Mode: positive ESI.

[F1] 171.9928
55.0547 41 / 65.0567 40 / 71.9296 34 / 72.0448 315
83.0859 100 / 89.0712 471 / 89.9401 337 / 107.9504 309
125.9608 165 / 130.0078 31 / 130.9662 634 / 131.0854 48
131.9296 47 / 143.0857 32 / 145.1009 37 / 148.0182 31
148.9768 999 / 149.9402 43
Reads as inorganic or metal-containing ion. tR 3.1 min.

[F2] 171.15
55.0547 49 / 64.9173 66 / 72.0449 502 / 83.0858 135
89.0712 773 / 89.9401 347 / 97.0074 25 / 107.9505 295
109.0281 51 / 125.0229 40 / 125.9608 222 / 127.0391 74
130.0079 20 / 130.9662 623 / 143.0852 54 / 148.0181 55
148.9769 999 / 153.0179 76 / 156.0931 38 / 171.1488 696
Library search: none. Formula: undetermined. Low-mass fragments fit 89.0712 C3H9N2O+, 83.0858 C6H11+, 72.0449 C3H6NO+. tR 3.1 min.

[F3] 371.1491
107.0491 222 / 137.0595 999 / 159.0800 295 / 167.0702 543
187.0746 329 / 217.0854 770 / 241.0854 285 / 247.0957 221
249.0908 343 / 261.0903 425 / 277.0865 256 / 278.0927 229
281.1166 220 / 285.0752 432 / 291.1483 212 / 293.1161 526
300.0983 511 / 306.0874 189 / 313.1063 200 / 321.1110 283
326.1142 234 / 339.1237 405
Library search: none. Formula: undetermined. Low-mass fragments fit 107.0491 C7H7O+. tR 3.2 min.

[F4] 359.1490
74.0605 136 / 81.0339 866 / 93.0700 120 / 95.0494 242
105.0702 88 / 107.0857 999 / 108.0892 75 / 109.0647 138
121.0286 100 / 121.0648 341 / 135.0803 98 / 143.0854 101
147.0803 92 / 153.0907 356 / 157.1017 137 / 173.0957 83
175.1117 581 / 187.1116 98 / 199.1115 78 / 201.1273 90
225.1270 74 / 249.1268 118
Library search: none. Formula: undetermined. Low-mass fragments fit 157.1017 C12H13+, 143.0854 C11H11+, 135.0803 C9H11O+, 121.0648 C8H9O+, 109.0647 C7H9O+, 107.0857 C8H11+, 105.0702 C8H9+, 95.0494 C6H7O+, 93.0700 C7H9+, 81.0339 C5H5O+, 74.0605 C3H8NO+. tR 3.2 min.

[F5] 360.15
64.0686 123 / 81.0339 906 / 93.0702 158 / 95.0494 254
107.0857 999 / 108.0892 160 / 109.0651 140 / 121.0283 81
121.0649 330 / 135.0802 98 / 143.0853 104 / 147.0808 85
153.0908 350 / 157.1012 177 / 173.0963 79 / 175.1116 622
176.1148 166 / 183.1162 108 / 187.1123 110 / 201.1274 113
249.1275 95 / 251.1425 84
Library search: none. Formula: undetermined. Low-mass fragments fit 157.1012 C12H13+, 143.0853 C11H11+, 135.0802 C9H11O+, 121.0649 C8H9O+, 109.0651 C7H9O+, 107.0857 C8H11+, 95.0494 C6H7O+, 93.0702 C7H9+, 81.0339 C5H5O+. tR 3.2 min.

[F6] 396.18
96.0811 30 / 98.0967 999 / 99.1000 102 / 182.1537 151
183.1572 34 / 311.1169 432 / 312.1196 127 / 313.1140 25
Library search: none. Formula: undetermined. Low-mass fragments fit 98.0967 C6H12N+. tR 3.2 min.

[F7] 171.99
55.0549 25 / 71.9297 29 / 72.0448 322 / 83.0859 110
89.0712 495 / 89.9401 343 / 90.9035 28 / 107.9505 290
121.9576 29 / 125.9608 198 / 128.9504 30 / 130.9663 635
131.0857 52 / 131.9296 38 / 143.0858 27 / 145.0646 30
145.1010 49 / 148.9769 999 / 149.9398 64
Reads as inorganic or metal-containing ion. tR 3.2 min.

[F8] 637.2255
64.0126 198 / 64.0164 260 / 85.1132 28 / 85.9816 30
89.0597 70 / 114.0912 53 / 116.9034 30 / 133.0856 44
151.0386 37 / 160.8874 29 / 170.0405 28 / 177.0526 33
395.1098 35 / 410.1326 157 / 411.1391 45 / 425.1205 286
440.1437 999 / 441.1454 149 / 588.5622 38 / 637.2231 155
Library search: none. Formula: undetermined. Low-mass fragments fit 114.0912 C6H12NO+, 89.0597 C4H9O2+. tR 3.2 min.

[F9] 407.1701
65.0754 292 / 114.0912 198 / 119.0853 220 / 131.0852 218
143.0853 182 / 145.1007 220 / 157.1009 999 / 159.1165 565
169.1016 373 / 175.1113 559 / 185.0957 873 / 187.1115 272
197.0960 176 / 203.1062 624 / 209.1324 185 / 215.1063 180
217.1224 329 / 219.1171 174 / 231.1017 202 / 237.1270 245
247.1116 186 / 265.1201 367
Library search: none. Formula: undetermined. Low-mass fragments fit 169.1016 C13H13+, 159.1165 C12H15+, 157.1009 C12H13+, 143.0853 C11H11+, 131.0852 C10H11+, 119.0853 C9H11+, 114.0912 C6H12NO+. tR 3.2 min.

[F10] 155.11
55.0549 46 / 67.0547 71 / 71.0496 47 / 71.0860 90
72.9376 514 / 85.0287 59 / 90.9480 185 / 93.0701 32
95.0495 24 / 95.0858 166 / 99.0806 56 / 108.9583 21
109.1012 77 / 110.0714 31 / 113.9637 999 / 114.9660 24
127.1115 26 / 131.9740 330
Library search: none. Formula: undetermined. tR 3.2 min.

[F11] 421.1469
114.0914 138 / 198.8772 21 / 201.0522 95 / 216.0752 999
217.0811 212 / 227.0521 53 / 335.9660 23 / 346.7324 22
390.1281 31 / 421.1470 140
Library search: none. Formula: undetermined. Low-mass fragments fit 114.0914 C6H12NO+. tR 3.3 min.

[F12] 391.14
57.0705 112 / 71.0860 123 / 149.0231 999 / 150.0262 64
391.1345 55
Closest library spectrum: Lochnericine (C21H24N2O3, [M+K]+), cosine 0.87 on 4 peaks; too weak to name it. Formula: undetermined. Low-mass fragments fit 71.0860 C5H11+, 57.0705 C4H9+. tR 3.3 min.

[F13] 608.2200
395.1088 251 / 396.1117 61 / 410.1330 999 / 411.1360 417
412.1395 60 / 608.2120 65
Ion C31H36NaO11+, likely [M+Na]+ of C31H36O11; structure open. The selected precursor is its M+1 isotope peak. tR 3.3 min.

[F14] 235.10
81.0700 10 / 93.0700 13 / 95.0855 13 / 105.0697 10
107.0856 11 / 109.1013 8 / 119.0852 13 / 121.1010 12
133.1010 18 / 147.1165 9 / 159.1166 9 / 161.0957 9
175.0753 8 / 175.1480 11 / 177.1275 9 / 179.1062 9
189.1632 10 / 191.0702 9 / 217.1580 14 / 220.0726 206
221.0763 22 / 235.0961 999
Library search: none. Formula: undetermined. Low-mass fragments fit 133.1010 C10H13+, 119.0852 C9H11+, 107.0856 C8H11+, 95.0855 C7H11+, 93.0700 C7H9+, 81.0700 C6H9+. tR 3.3 min.

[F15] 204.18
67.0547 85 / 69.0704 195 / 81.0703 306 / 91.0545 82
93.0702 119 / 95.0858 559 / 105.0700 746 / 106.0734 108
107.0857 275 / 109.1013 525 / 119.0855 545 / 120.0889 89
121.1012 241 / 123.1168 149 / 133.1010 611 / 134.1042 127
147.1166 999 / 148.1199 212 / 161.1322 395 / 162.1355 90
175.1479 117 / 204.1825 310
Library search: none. Formula: undetermined. tR 3.3 min.

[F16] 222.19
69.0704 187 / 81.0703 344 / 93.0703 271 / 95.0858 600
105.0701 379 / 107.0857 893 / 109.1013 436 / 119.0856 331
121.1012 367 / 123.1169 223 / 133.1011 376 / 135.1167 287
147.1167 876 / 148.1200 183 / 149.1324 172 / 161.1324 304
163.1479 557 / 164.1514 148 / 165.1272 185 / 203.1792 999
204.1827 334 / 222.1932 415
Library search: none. Formula: undetermined. tR 3.3 min.

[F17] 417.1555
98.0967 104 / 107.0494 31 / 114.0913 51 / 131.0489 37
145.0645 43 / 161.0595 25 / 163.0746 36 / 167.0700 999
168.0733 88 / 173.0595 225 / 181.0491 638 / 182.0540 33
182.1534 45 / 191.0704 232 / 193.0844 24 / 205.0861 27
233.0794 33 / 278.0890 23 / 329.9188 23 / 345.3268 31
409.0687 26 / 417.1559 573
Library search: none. Formula: undetermined. Low-mass fragments fit 114.0913 C6H12NO+, 98.0967 C6H12N+. tR 3.3 min.

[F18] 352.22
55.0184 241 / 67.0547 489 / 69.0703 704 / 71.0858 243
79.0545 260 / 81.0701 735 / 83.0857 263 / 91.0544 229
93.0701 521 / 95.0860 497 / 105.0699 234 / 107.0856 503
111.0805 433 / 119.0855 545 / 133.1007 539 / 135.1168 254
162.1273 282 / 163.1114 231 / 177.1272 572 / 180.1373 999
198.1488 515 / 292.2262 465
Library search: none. Formula: undetermined. Low-mass fragments fit 135.1168 C10H15+, 119.0855 C9H11+, 111.0805 C7H11O+, 107.0856 C8H11+, 105.0699 C8H9+, 95.0860 C7H11+, 93.0701 C7H9+, 91.0544 C7H7+, 83.0857 C6H11+, 81.0701 C6H9+, 79.0545 C6H7+, 71.0858 C5H11+, 69.0703 C5H9+, 67.0547 C5H7+, 55.0184 C3H3O+. Possible markers: 91.0544 (benzyl or tropylium). tR 3.3 min.

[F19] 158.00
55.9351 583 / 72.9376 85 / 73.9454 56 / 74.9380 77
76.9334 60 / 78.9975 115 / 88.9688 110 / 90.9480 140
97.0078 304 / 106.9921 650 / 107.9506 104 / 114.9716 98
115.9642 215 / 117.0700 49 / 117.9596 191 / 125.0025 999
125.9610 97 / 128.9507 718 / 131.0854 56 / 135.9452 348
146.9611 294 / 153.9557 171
Reads as inorganic or metal-containing ion. tR 3.4 min.

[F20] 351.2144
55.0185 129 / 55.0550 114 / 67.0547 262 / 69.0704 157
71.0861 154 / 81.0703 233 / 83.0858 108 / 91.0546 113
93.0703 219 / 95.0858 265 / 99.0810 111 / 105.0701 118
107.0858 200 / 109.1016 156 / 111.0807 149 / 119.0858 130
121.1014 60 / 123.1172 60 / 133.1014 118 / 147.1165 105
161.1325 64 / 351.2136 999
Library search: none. Formula: undetermined. Low-mass fragments fit 161.1325 C12H17+, 147.1165 C11H15+, 133.1014 C10H13+, 123.1172 C9H15+, 119.0858 C9H11+, 111.0807 C7H11O+, 109.1016 C8H13+, 107.0858 C8H11+, 105.0701 C8H9+, 99.0810 C6H11O+, 95.0858 C7H11+, 93.0703 C7H9+, 91.0546 C7H7+, 83.0858 C6H11+, 81.0703 C6H9+, 71.0861 C5H11+, 69.0704 C5H9+, 67.0547 C5H7+. Possible markers: 91.0546 (benzyl or tropylium). tR 3.4 min.

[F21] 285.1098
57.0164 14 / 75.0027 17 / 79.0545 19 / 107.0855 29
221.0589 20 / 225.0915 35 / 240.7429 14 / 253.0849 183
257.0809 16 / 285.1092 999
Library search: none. Formula: undetermined. Low-mass fragments fit 107.0855 C8H11+, 79.0545 C6H7+. tR 3.4 min.

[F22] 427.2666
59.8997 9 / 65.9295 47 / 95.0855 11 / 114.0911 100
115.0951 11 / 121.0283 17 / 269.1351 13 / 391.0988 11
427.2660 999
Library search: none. Formula: undetermined. Low-mass fragments fit 114.0911 C6H12NO+, 95.0855 C7H11+. tR 3.4 min.

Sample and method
Organism or sample type: Euphorbiaceae
Acquired on: Q-Exactive Plus
Preparation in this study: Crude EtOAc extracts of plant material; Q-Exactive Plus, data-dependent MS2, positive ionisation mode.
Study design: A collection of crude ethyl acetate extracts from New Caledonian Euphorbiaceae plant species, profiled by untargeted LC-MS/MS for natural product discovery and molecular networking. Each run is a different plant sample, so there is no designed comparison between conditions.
Extract: ethyl acetate
Material: plant crude extract
Method: Q-Exactive Plus, ddMS2, positive mode
Setting: New Caledonia
Title: New Caledonian Euphorbiaceae part1
Repository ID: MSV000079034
